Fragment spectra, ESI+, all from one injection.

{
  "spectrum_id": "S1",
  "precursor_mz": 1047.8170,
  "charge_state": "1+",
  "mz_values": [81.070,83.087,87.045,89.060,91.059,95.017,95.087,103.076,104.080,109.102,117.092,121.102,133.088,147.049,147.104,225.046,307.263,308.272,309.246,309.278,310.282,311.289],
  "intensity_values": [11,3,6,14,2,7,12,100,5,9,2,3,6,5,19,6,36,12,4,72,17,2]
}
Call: Small ions: 109.102 C8H13+, 95.087 C7H11+, 89.060 C4H9O2+, 87.045 C4H7O2+, 81.070 C6H9+. Retention 9.5 min.

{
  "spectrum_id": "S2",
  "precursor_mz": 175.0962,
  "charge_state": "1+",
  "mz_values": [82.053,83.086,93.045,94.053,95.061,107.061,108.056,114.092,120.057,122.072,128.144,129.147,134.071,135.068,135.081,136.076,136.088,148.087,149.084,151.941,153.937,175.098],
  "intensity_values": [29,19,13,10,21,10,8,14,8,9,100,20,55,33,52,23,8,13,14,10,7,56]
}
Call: Precursor loses HCN to 148.087. Small ions: 95.061 C5H7N2+, 83.086 C6H11+. Retention 9.0 min.

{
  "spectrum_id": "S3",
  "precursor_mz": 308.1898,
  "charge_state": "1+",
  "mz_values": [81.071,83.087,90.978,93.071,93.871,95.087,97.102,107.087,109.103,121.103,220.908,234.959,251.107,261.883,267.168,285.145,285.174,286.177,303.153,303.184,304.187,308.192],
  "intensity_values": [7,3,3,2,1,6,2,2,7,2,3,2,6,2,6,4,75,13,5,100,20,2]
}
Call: Small ions: 109.103 C8H13+, 95.087 C7H11+, 81.071 C6H9+. Retention 7.5 min.

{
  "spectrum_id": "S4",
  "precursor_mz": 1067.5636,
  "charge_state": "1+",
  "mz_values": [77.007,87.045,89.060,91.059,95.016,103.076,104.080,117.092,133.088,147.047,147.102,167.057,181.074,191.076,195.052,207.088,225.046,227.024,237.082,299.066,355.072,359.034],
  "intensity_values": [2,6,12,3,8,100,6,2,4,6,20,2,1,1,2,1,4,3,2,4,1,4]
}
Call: Small ions: 89.060 C4H9O2+, 87.045 C4H7O2+. Retention 9.9 min.

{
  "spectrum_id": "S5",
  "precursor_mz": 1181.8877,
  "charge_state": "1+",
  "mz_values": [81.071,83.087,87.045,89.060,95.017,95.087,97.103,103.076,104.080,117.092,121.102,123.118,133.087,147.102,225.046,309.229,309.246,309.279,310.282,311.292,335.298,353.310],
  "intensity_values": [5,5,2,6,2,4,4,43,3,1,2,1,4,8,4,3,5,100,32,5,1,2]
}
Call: Small ions: 89.060 C4H9O2+, 81.071 C6H9+. Retention 10.5 min.

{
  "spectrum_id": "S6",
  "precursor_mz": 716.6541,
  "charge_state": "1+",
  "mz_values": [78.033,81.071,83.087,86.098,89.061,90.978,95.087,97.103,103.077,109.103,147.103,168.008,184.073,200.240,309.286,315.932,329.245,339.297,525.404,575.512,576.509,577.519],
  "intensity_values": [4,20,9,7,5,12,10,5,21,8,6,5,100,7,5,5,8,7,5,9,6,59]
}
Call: Small ions: 109.103 C8H13+, 103.077 C5H11O2+, 97.103 C7H13+, 95.087 C7H11+, 89.061 C4H9O2+, 86.098 C5H12N+, 83.087 C6H11+, 81.071 C6H9+. Retention 8.9 min.

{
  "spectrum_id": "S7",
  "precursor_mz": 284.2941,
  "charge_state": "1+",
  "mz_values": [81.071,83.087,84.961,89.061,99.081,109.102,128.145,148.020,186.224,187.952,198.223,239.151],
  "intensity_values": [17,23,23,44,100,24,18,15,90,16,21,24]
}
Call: Small ions: 128.145 C8H18N+, 83.087 C6H11+, 81.071 C6H9+. Retention 5.3 min.

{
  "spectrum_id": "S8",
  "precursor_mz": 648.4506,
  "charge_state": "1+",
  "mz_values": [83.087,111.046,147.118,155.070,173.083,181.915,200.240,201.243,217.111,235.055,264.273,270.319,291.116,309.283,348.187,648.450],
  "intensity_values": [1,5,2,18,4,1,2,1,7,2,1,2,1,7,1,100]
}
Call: Small ions: 147.118 C11H15+, 111.046 C6H7O2+, 83.087 C6H11+. Retention 10.2 min.

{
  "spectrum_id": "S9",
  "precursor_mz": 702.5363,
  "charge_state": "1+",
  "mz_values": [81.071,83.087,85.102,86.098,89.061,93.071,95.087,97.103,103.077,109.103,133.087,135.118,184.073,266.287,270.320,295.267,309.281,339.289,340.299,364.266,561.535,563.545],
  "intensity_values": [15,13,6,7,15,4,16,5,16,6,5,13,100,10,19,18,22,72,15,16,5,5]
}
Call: Small ions: 135.118 C10H15+, 103.077 C5H11O2+, 95.087 C7H11+, 89.061 C4H9O2+, 86.098 C5H12N+, 85.102 C6H13+, 83.087 C6H11+, 81.071 C6H9+. Retention 8.6 min.

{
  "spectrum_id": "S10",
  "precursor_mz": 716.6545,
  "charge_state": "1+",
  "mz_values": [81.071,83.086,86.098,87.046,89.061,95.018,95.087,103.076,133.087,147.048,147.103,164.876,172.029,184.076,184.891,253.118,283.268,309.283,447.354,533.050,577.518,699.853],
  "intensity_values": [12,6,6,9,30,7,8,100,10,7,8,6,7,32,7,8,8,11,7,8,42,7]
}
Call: Small ions: 95.087 C7H11+, 89.061 C4H9O2+, 87.046 C4H7O2+, 86.098 C5H12N+, 83.086 C6H11+, 81.071 C6H9+. Commonly read as 89.061 (polyethylene glycol unit), though other structures fit. Retention 9.3 min.

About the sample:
Sample origin: Homo sapiens
MS platform: Q Exactive
Study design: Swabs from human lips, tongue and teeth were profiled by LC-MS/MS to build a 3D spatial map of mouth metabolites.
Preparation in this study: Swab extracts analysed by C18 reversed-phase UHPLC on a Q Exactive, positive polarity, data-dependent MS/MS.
Material: mouth swab
Method: C18 RP-UHPLC, Q Exactive, positive mode
Title: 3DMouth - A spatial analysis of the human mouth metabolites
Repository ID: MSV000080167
